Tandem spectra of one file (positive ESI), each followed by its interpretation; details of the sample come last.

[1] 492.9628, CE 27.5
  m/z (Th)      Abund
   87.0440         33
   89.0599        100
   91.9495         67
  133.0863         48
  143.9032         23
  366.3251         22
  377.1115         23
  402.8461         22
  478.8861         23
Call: Small ions: 89.0599 C4H9O2+, 87.0440 C4H7O2+. Possible markers: 89.0599 (polyethylene glycol unit). Formula: undetermined. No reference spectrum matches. Retention time: 1.2 min.

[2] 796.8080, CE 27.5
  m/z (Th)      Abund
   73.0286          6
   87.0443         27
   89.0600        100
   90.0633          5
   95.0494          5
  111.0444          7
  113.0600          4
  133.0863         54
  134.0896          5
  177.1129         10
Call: Small ions: 89.0600 C4H9O2+, 87.0443 C4H7O2+, 73.0286 C3H5O2+. Possible markers: 89.0600 (polyethylene glycol unit). Formula: undetermined. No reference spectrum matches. The spectrum may be mixed. Retention time: 1.2 min.

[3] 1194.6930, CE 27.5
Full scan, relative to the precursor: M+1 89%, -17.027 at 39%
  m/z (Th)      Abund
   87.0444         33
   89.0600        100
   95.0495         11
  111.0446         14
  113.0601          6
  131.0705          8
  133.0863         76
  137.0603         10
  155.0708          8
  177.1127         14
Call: Small ions: 89.0600 C4H9O2+, 87.0444 C4H7O2+. Possible markers: 89.0600 (polyethylene glycol unit). Formula: undetermined. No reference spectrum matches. Retention time: 1.2 min.

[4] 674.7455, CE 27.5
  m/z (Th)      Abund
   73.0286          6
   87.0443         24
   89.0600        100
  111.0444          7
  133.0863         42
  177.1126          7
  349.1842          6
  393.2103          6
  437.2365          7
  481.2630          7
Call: Small ions: 89.0600 C4H9O2+, 87.0443 C4H7O2+, 73.0286 C3H5O2+. Possible markers: 89.0600 (polyethylene glycol unit). Formula: undetermined. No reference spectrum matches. Retention time: 1.2 min.

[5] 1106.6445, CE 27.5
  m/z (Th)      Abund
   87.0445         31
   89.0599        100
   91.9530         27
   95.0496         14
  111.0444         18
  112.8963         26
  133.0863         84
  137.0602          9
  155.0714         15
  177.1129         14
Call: Small ions: 89.0599 C4H9O2+, 87.0445 C4H7O2+. Possible markers: 89.0599 (polyethylene glycol unit). Formula: undetermined. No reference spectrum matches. Retention time: 1.3 min.

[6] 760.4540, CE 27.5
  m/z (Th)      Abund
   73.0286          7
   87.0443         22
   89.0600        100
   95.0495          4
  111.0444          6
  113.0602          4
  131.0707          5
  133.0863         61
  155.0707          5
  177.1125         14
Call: Likely multiply charged ion. This ion alone may not settle the call. The spectrum may be mixed. Retention time: 1.3 min.

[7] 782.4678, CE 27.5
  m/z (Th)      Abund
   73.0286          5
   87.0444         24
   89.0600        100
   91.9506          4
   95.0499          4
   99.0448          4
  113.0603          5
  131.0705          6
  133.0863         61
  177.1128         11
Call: Likely multiply charged ion. This ion alone may not settle the call. The spectrum may be mixed. Retention time: 1.3 min.

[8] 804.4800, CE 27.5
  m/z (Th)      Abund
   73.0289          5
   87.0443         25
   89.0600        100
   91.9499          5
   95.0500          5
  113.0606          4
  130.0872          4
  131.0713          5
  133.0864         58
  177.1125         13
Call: Likely multiply charged ion. This ion alone may not settle the call. The spectrum may be mixed. Retention time: 1.3 min.

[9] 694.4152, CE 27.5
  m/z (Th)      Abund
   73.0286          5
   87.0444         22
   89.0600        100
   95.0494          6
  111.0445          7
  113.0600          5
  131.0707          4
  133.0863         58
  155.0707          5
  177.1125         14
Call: Likely multiply charged ion. This ion alone may not settle the call. The spectrum may be mixed. Retention time: 1.3 min.

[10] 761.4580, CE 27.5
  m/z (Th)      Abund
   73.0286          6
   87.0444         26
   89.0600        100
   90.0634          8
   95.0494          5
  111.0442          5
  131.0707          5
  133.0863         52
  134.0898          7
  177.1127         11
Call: Small ions: 89.0600 C4H9O2+, 87.0444 C4H7O2+, 73.0286 C3H5O2+. Possible markers: 89.0600 (polyethylene glycol unit). Formula: undetermined. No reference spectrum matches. Retention time: 1.3 min.

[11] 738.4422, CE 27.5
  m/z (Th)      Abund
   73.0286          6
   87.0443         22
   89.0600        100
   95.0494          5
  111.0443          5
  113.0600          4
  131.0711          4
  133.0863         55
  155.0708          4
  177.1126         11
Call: Small ions: 89.0600 C4H9O2+, 87.0443 C4H7O2+, 73.0286 C3H5O2+. Possible markers: 89.0600 (polyethylene glycol unit). Formula candidates: C39H64NO12+, score 0.23. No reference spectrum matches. The spectrum may be mixed. Retention time: 1.3 min.

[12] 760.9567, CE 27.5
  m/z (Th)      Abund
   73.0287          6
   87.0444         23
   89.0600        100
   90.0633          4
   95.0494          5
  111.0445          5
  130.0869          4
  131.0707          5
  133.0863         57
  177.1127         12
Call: Small ions: 89.0600 C4H9O2+, 87.0444 C4H7O2+, 73.0287 C3H5O2+. Possible markers: 89.0600 (polyethylene glycol unit). Formula: undetermined. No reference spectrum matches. Retention time: 1.3 min.

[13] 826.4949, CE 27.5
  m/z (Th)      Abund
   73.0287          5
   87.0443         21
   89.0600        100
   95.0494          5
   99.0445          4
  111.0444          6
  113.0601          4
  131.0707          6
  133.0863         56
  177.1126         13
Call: Best ion formula, uncertain: C43H72NO14+. This spectrum alone may not be enough to confirm it. The spectrum may be mixed. Retention time: 1.3 min.
Annotated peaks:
- 73.0287 C3H5O2+
- 87.0443 C4H7O2+
- 89.0600 C4H9O2+
- 95.0494 C6H7O+
- 111.0444 C6H7O2+
- 113.0601 C6H9O2+
- 131.0707 C6H11O3+
- 133.0863 C6H13O3+
- 177.1126 C8H17O4+

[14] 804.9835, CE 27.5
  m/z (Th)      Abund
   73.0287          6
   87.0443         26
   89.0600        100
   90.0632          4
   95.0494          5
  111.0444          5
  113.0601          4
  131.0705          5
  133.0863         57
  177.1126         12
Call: Small ions: 89.0600 C4H9O2+, 87.0443 C4H7O2+, 73.0287 C3H5O2+. Possible markers: 89.0600 (polyethylene glycol unit). Formula: undetermined. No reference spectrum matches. Retention time: 1.4 min.

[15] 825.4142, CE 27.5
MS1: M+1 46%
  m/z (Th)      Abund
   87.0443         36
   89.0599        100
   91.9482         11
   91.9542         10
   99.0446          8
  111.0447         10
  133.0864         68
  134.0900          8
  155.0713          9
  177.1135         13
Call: Likely multiply charged ion. This ion alone may not settle the call. Retention time: 1.4 min.

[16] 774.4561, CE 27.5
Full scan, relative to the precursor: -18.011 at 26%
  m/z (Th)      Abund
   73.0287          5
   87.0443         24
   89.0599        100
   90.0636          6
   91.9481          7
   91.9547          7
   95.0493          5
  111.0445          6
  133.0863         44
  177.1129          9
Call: Small ions: 89.0599 C4H9O2+, 87.0443 C4H7O2+. Possible markers: 89.0599 (polyethylene glycol unit). Formula: undetermined. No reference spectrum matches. Retention time: 1.5 min.

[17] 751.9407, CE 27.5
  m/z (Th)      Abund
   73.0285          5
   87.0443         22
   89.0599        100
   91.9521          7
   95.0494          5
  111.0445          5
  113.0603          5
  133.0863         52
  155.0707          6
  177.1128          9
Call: Small ions: 89.0599 C4H9O2+, 87.0443 C4H7O2+. Possible markers: 89.0599 (polyethylene glycol unit). Formula: undetermined. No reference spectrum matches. The spectrum may be mixed. Retention time: 1.5 min.

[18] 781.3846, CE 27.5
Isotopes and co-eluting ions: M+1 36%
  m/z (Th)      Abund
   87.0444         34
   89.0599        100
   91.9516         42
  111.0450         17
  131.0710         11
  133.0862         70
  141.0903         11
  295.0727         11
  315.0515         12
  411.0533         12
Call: Small ions: 89.0599 C4H9O2+, 87.0444 C4H7O2+. Possible markers: 89.0599 (polyethylene glycol unit). Formula: undetermined. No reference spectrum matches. Retention time: 1.5 min.

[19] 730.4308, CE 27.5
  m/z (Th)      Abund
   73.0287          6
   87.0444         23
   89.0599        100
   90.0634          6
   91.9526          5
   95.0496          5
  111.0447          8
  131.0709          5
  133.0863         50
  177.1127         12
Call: Small ions: 89.0599 C4H9O2+, 87.0444 C4H7O2+, 73.0287 C3H5O2+. Possible markers: 89.0599 (polyethylene glycol unit). Formula: undetermined. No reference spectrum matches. Retention time: 1.5 min.

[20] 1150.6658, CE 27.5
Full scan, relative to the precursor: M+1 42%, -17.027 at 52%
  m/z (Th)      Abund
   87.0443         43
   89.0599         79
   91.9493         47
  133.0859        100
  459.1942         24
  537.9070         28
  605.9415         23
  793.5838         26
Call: Small ions: 89.0599 C4H9O2+, 87.0443 C4H7O2+. Possible markers: 89.0599 (polyethylene glycol unit). Formula: undetermined. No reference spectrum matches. Retention time: 1.5 min.

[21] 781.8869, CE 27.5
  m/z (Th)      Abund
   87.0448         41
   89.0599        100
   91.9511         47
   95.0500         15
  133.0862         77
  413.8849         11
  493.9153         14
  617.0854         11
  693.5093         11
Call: Small ions: 89.0599 C4H9O2+, 87.0448 C4H7O2+. Possible markers: 89.0599 (polyethylene glycol unit). Formula: undetermined. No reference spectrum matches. Retention time: 1.5 min.

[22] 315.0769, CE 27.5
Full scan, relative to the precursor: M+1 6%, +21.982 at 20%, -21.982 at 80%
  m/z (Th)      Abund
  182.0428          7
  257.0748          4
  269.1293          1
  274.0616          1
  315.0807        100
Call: [M+Na]+ of C10H16N2O8, probably EDTA, O=C(O)CN(CCN(CC(=O)O)CC(=O)O)CC(=O)O. Retention time: 1.6 min.
Chance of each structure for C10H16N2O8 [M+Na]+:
- EDTA, O=C(O)CN(CCN(CC(=O)O)CC(=O)O)CC(=O)O 0.86
- not listed 0.14
Annotated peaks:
- 182.0428 C6H9NNaO4+
- 257.0748 C8H14N2NaO6+ (C2H2O2 lost)
- 315.0807 C10H16N2NaO8+ precursor

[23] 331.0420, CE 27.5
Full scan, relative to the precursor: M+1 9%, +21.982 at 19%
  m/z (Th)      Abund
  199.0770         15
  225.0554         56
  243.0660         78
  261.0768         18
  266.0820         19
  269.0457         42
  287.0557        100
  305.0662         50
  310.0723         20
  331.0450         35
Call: Formula candidates: C16H11O8+, score 0.08. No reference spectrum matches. Retention time: 1.6 min.

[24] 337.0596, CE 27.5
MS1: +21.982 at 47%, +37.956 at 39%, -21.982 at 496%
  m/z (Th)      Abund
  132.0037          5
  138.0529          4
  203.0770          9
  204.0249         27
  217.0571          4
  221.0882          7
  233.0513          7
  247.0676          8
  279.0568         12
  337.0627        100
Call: Formula: undetermined. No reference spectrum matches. Retention time: 1.6 min.

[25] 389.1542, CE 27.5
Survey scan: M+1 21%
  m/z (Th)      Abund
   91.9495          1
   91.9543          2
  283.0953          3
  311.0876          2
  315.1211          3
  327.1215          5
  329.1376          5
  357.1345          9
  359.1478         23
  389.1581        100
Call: Best ion formula, uncertain: C19H26NaO7+. Retention time: 1.6 min.
Annotated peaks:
- 329.1376 C17H22NaO5+ (C2H4O2 lost)
- 357.1345 C18H22NaO6+ (CH4O lost)
- 359.1478 C18H24NaO6+ (CH2O lost)
- 389.1581 C19H26NaO7+ precursor

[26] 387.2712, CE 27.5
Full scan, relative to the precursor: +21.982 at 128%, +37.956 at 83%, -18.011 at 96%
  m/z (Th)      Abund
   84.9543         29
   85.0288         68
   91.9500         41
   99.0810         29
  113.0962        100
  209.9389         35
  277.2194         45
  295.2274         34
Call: Best ion formula, uncertain: C21H39O6+. This scan alone may not settle the call. Retention time: 1.6 min.
Annotated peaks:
- 85.0288 C4H5O2+
- 99.0810 C6H11O+
- 113.0962 C7H13O+
- 277.2194 C18H29O2+
- 295.2274 C18H31O3+ (C3H8O3 lost)

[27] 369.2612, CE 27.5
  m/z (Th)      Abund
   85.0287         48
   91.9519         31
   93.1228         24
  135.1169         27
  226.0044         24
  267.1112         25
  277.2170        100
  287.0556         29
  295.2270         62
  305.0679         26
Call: Small ions: 85.0287 C4H5O2+. Formula candidates: C21H37O5+, score 0.11. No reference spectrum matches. The spectrum may be mixed. Retention time: 1.6 min.

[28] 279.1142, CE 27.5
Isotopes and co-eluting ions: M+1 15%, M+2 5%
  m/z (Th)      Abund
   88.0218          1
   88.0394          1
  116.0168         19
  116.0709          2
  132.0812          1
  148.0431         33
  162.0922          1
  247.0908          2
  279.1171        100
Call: Best ion formula, uncertain: C14H19N2O2S+. Retention time: 1.7 min.
Annotated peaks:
- 88.0218 C3H6NS+
- 116.0168 C4H6NOS+
- 116.0709 C5H10NO2+
- 132.0812 C9H10N+
- 148.0431 C5H10NO2S+
- 247.0908 C13H15N2OS+ (CH4O lost)
- 279.1171 C14H19N2O2S+ precursor

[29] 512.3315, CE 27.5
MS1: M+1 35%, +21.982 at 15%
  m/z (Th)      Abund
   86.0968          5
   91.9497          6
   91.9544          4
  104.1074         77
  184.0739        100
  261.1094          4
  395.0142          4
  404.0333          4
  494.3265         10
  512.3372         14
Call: Tentatively the lipid LPC 16:0;O (C24H50NO8P, [M+H]+). This ion alone may not settle the call. Retention time: 1.7 min.
Annotated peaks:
- 86.0968 C5H12N+
- 104.1074 C5H14NO+
- 184.0739 C5H15NO4P+
- 494.3265 C24H49NO7P+ (H2O lost)
- 512.3372 C24H51NO8P+ precursor

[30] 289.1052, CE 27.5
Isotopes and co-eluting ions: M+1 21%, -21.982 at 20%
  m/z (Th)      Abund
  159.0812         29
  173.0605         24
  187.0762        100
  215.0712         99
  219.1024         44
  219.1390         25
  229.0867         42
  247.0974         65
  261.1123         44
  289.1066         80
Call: Best ion formula, uncertain: C16H17O5+. Retention time: 1.7 min.
Annotated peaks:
- 159.0812 C11H11O+
- 173.0605 C11H9O2+
- 187.0762 C12H11O2+
- 215.0712 C13H11O3+ (C3H6O2 lost)
- 219.1024 C13H15O3+ (C3H2O2 lost)
- 229.0867 C14H13O3+ (C2H4O2 lost)
- 247.0974 C14H15O4+ (C2H2O lost)
- 261.1123 C15H17O4+ (CO lost)
- 289.1066 C16H17O5+ precursor

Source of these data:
Organism: Mus musculus
Instrument: Thermo Q Exactive Orbitrap
Material: blood plasma
Medium: linoleic acid-enriched diet
Treatment: dimethyl fumarate
This injection: sample source: Plasma; diet: LA; chromatography: Reversed phase; Thermo Acclaim C30 (150 x 2.1mm,3um)
Study: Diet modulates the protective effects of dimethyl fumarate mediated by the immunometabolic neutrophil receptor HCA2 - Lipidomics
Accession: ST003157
